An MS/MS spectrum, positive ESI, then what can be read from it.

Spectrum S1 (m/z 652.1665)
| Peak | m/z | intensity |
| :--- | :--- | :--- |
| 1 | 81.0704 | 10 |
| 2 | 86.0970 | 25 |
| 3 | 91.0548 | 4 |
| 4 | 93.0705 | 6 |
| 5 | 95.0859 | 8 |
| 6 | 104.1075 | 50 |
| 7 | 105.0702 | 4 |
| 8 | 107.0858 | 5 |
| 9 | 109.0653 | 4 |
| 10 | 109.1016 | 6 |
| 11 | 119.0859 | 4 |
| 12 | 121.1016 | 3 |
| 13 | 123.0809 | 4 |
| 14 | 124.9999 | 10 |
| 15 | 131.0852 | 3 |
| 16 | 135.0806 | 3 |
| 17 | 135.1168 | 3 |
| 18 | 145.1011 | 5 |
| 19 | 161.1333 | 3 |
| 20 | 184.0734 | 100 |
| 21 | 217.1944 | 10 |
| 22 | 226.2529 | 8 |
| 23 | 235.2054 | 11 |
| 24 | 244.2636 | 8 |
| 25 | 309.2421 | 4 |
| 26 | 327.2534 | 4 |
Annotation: Fragments with one fitting formula: 109.1016 C8H13+, 107.0858 C8H11+, 104.1075 C5H14NO+, 95.0859 C7H11+, 93.0705 C7H9+, 86.0970 C5H12N+, 81.0704 C6H9+. No confident formula. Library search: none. Elutes at 576 s.

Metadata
Source given for the study: environmental samples
Acquired on: Q Exactive
Preparation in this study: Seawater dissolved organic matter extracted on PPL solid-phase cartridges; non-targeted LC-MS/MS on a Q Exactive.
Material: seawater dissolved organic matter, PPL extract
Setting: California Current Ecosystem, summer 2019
Extract: PPL solid-phase extraction
Project: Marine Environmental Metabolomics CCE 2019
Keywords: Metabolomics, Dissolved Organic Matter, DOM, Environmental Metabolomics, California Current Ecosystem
